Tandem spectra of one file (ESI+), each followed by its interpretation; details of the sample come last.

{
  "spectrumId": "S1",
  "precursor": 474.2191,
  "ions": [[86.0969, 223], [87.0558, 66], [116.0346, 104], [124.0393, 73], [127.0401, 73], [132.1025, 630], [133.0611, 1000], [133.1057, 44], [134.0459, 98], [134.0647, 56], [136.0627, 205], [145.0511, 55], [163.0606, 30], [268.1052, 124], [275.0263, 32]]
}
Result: Small ions: 132.1025 C6H14NO2+, 127.0401 C6H7O3+, 116.0346 C4H6NO3+, 87.0558 C3H7N2O+, 86.0969 C5H12N+. Possible markers: 86.0969 (leucine or isoleucine immonium). Elutes at 0.4 min.

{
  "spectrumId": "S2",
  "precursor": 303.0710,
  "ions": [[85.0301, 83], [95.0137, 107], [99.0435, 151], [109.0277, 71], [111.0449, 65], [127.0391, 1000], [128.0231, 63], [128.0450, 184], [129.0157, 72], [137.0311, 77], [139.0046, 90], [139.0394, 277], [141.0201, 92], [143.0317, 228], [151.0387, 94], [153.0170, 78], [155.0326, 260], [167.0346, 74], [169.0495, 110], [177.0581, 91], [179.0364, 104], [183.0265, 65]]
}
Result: Mass differences fit C6H8O6 to 127.0391. Small ions: 139.0394 C7H7O3+, 111.0449 C6H7O2+, 95.0137 C5H3O2+. Elutes at 0.5 min.

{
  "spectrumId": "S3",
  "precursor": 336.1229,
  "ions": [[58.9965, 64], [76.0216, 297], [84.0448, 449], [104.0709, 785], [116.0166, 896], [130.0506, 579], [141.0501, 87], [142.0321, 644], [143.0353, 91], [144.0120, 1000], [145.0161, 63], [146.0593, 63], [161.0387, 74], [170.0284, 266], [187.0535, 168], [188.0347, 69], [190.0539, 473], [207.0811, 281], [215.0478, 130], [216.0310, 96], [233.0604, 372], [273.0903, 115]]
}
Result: Likely Glutathione ethyl ester, CCOC(=O)CNC(=O)C(CS)NC(=O)CCC(N)C(=O)O or a close isomer (C12H21N3O6S, [M+H]+). Estimated probability 0.78. Elutes at 0.6 min.
Chance of each structure for C12H21N3O6S [M+H]+: Glutathione ethyl ester, CCOC(=O)CNC(=O)C(CS)NC(=O)CCC(N)C(=O)O: 0.78; other: 0.22
Peaks: 273.0903: C11H17N2O4S+ loss of CH5NO2; 233.0604: C8H13N2O4S+; 207.0811: C7H15N2O3S+; 190.0539: C7H12NO3S+; 187.0535: C7H11N2O2S+; 170.0284: C7H8NO2S+; 161.0387: C5H9N2O2S+; 144.0120: C5H6NO2S+; 142.0321: C6H8NOS+; 141.0501: C2H9N2O5+; 130.0506: C5H8NO3+; 116.0166: C4H6NOS+; 104.0709: C4H10NO2+; 84.0448: C4H6NO+; 76.0216: C2H6NS+

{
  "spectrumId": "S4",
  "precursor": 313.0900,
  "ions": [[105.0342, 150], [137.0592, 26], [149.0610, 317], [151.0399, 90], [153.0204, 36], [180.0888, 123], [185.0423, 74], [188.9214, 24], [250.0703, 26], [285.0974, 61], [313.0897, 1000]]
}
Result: Likely formula C12H18O8 ([M+Na]+, ion C12H18NaO8+). A better scan would help confirm this. Estimated probability 0.90. Elutes at 0.7 min.
Chance of each structure for C12H18O8 [M+Na]+: 2,5-dimethyl-4-hydroxy-3(2H)-furanone beta-glucopyranoside, CC1=C(OC2OC(CO)C(O)C(O)C2O)C(=O)C(C)O1: 0.41; CC1=C(OC2OC(CO)C(O)C(O)C2O)OC(C)C1=O: 0.07; CC1=C(OC2OC(CO)C(O)C(O)C2O)C(=O)OC1C: 0.06; other: 0.46
Peaks: 313.0897: C12H18NaO8+ (precursor); 185.0423: C6H10NaO5+; 151.0399: C8H7O3+; 149.0610: C9H9O2+; 105.0342: C7H5O+

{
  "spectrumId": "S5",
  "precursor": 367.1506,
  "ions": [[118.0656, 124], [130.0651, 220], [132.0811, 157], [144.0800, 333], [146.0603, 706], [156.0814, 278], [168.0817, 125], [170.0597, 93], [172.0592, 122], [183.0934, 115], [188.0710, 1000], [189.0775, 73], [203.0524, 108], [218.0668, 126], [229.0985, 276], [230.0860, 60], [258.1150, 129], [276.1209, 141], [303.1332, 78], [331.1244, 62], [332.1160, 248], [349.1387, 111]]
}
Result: [M+H]+ of C17H22N2O7, probably 1-beta-D-Glucopyranosyl-L-tryptophan, NC(Cc1cn(C2OC(CO)C(O)C(O)C2O)c2ccccc12)C(=O)O. Estimated probability 0.71. Elutes at 0.9 min.
Chance of each structure for C17H22N2O7 [M+H]+: 1-beta-D-Glucopyranosyl-L-tryptophan, NC(Cc1cn(C2OC(CO)C(O)C(O)C2O)c2ccccc12)C(=O)O: 0.71; Tryptophan 2-C-mannoside, NC(Cc1c(C2OC(CO)C(O)C(O)C2O)[nH]c2ccccc12)C(=O)O: 0.09; other: 0.20
Peaks: 229.0985: C13H13N2O2+; 218.0668: C8H12NO6+; 188.0710: C11H10NO2+; 170.0597: C11H8NO+; 168.0817: C12H10N+; 156.0814: C11H10N+; 146.0603: C9H8NO+; 132.0811: C9H10N+; 130.0651: C9H8N+ indolylmethyl (quinolinium); 118.0656: C8H8N+

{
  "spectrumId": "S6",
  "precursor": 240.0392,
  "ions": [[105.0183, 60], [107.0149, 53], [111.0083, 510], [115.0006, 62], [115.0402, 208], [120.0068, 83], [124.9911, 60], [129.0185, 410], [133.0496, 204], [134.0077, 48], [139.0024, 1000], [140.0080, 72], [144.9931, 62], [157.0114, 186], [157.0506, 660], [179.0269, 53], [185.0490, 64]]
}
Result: Small ions: 111.0083 C5H3O3+, 105.0183 C3H5O4+. Elutes at 0.9 min.

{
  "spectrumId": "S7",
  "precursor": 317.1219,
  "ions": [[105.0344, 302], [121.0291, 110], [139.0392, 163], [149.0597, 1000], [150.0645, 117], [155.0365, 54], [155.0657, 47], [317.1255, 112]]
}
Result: Likely formula C14H20O8 ([M+H]+, ion C14H21O8+). Estimated probability 0.79. Elutes at 1.3 min.
Peaks: 317.1255: C14H21O8+ (precursor); 149.0597: C9H9O2+; 139.0392: C7H7O3+; 121.0291: C7H5O2+; 105.0344: C7H5O+

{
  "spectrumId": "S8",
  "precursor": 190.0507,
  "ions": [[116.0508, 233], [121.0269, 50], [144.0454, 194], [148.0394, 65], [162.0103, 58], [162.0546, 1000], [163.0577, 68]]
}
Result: Tentative composition C10H8NO3+. The call may need more than this one scan. Estimated probability 0.76. Elutes at 1.4 min.
Chance of each structure for C10H7NO3 [M+H]+: Kynurenic acid, O=C(O)c1cc(=O)c2ccccc2[nH]1: 0.20; 8-hydroxy-2-quinolinecarboxylic acid, O=C(O)c1ccc2cccc(O)c2n1: 0.05; other: 0.75
Peaks: 162.0546: C9H8NO2+ loss of CO; 148.0394: C8H6NO2+ loss of C2H2O; 144.0454: C9H6NO+ loss of CH2O2; 116.0508: C8H6N+ loss of C2H2O3

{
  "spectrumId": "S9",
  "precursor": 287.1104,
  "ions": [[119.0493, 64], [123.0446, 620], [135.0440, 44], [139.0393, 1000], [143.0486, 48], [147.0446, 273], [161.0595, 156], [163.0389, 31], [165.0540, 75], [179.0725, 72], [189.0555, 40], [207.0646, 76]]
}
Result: Small ions: 123.0446 C7H7O2+. Tentative formulas, best first: C11H20NaO7+, score 0.12. Elutes at 1.7 min.

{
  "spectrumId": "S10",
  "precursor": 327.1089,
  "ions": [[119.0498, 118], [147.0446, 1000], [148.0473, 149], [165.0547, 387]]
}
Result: Likely Coumaroyl Hexoside, O=C(C=Cc1ccc(O)cc1)OC1OC(CO)C(O)C(O)C1O or a close isomer (C15H18O8, [M+H]+). Class: Cinnamic acids and derivatives. Estimated probability 0.80. Elutes at 2.1 min.
Chance of each structure for C15H18O8 [M+H]+: Coumaroyl Hexoside, O=C(C=Cc1ccc(O)cc1)OC1OC(CO)C(O)C(O)C1O: 0.33; O=C(O)C=Cc1ccc(OC2OC(CO)C(O)C(O)C2O)cc1: 0.07; O=C(C=Cc1ccccc1O)OC1OC(CO)C(O)C(O)C1O: 0.04; O=C(C=Cc1ccc(O)cc1)OCC1OC(O)C(O)C(O)C1O: 0.03; O=c1ccc2c(o1)CC(OC1OC(CO)C(O)C(O)C1O)C=C2: 0.03; other: 0.50
Peaks: 165.0547: C9H9O3+; 147.0446: C9H7O2+; 119.0498: C8H7O+

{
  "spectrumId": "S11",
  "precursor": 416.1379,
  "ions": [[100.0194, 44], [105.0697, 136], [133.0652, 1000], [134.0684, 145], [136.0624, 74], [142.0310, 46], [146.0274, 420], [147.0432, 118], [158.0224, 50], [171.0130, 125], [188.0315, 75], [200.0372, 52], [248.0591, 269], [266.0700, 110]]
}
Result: Small ions: 136.0624 C5H6N5+, 105.0697 C8H9+. Elutes at 2.5 min.

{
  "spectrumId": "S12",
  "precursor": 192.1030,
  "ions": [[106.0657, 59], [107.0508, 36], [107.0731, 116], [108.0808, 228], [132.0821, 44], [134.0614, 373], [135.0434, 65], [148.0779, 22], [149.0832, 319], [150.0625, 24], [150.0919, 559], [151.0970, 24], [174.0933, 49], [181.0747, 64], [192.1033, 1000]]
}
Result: Tentative composition C11H14NO2+. The call may need more than this one scan. Estimated probability 0.51. Elutes at 2.8 min.
Peaks: 192.1033: C11H14NO2+ (precursor); 150.0919: C9H12NO+ loss of C2H2O; 149.0832: C9H11NO+•; 134.0614: C8H8NO+ loss of C3H6O; 132.0821: C9H10N+ loss of C2H4O2; 108.0808: C7H10N+ loss of C4H4O2; 107.0731: C7H9N+•; 106.0657: C7H8N+ loss of C4H6O2

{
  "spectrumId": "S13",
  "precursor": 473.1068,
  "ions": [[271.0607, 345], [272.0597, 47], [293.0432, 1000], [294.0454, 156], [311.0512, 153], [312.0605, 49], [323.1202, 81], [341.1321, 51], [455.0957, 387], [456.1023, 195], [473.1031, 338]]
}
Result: Likely formula C21H22O11 ([M+Na]+, ion C21H22NaO11+). Estimated probability 0.83. Elutes at 3.2 min.
Peaks: 473.1031: C21H22NaO11+ (precursor); 456.1023: C21H21NaO10+•; 455.0957: C21H20NaO10+ loss of H2O; 293.0432: C15H10NaO5+; 271.0607: C15H11O5+

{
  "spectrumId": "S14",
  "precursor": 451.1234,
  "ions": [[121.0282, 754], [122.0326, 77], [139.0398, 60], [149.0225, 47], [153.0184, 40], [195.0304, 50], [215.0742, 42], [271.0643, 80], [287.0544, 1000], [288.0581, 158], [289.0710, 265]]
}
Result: Tentative composition C21H23O11+. A better scan would help confirm this. Elutes at 3.3 min.

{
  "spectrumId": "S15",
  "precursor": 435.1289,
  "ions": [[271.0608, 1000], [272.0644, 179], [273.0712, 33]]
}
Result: Likely formula C21H22O10 ([M+H]+, ion C21H23O10+). Estimated probability 0.79. Elutes at 3.5 min.
Peaks: 271.0608: C15H11O5+

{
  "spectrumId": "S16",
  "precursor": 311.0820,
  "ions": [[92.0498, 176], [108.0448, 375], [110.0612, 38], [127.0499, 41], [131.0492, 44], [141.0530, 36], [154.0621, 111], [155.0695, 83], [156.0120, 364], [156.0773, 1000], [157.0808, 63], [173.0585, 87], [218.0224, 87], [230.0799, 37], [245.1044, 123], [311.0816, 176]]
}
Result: [M+H]+ of C12H14N4O4S, probably Sulfadimethoxine, COc1cc(NS(=O)(=O)c2ccc(N)cc2)nc(OC)n1. Class: Benzene and substituted derivatives. Estimated probability 0.79. Elutes at 4.4 min.
Chance of each structure for C12H14N4O4S [M+H]+: Sulfadimethoxine, COc1cc(NS(=O)(=O)c2ccc(N)cc2)nc(OC)n1: 0.79; sulphamoprine, COc1cc(OC)nc(NS(=O)(=O)c2ccc(N)cc2)n1: 0.09; Sulfadoxine, COc1ncnc(NS(=O)(=O)c2ccc(N)cc2)c1OC: 0.05; other: 0.07
Peaks: 311.0816: C12H15N4O4S+ (precursor); 245.1044: C12H13N4O2+ loss of H2O2S; 156.0773: C6H10N3O2+; 156.0120: C6H6NO2S+; 154.0621: C6H8N3O2+; 131.0492: C9H7O+; 127.0499: C5H7N2O2+; 108.0448: C6H6NO+; 92.0498: C6H6N+

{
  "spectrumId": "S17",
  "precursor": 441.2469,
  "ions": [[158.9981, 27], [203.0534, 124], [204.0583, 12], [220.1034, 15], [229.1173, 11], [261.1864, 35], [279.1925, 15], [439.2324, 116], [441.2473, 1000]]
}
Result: Likely formula C21H38O8 ([M+Na]+, ion C21H38NaO8+). Elutes at 4.4 min.

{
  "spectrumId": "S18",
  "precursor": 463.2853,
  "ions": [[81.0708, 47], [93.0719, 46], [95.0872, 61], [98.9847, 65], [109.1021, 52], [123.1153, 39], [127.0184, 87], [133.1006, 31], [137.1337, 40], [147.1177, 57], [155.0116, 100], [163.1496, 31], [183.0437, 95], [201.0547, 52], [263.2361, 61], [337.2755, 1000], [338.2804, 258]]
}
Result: [M+H]+ of C23H43O7P; a weak lead is CCCCCC=CCC=CCCCCCCCC(=O)OCC(O)COP(=O)(O)OCC or something close to it. Class: Glycerophospholipids. Estimated probability 0.52. Elutes at 7.5 min.
Chance of each structure for C23H43O7P [M+H]+: CCCCCC=CCC=CCCCCCCCC(=O)OCC(O)COP(=O)(O)OCC: 0.41; CCCCCC=CCC=CCCCCCCCC(=O)OC(CO)COP(=O)(O)OCC (in silico): 0.05; other: 0.54
Peaks: 337.2755: C21H37O3+; 201.0547: C12H9O3+; 183.0437: C12H7O2+; 155.0116: C3H8O5P+; 147.1177: C11H15+; 137.1337: C10H17+; 109.1021: C8H13+; 98.9847: H4O4P+; 81.0708: C6H9+

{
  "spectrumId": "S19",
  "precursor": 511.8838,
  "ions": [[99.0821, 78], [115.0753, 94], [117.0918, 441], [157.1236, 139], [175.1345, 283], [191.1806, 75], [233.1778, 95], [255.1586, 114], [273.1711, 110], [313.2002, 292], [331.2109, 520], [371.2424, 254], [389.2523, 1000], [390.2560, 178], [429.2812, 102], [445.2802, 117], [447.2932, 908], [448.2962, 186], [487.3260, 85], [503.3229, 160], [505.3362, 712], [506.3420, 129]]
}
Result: Small ions: 157.1236 C9H17O2+, 117.0918 C6H13O2+. Elutes at 8.2 min.

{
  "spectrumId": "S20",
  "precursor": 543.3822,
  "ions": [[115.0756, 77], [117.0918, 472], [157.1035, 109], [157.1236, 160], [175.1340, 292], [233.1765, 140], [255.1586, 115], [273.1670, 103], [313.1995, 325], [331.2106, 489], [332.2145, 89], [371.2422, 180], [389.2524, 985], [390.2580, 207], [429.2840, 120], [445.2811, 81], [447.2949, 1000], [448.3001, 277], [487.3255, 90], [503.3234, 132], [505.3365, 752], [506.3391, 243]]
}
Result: Small ions: 157.1236 C9H17O2+, 117.0918 C6H13O2+, 115.0756 C6H11O2+. Elutes at 8.4 min.

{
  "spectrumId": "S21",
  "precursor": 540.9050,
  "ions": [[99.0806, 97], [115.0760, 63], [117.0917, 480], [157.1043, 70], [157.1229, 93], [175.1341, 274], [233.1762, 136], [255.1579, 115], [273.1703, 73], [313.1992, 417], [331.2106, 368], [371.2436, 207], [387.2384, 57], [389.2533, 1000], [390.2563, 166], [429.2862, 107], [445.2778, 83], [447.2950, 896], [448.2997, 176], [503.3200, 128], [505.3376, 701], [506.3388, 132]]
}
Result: Small ions: 157.1229 C9H17O2+, 117.0917 C6H13O2+, 115.0760 C6H11O2+. Elutes at 8.4 min.

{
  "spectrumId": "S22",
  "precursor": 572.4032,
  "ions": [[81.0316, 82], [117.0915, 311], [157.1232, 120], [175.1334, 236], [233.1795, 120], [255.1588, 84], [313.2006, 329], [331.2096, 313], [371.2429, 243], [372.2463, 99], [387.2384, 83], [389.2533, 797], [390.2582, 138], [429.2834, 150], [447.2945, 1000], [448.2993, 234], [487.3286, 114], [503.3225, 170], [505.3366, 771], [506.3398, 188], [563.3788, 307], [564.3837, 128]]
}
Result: Tentative composition C27H58NO11+. The call may need more than this one scan. Some main peaks are unassigned, so the spectrum may be mixed. Elutes at 8.6 min.

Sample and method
Source given for the study: food metagenome
Acquired on: maXis
Material: Strawberries_raw
Data set: Qemistree Food data set with inputs
Keywords: food, metabolome, Global FoodOmics
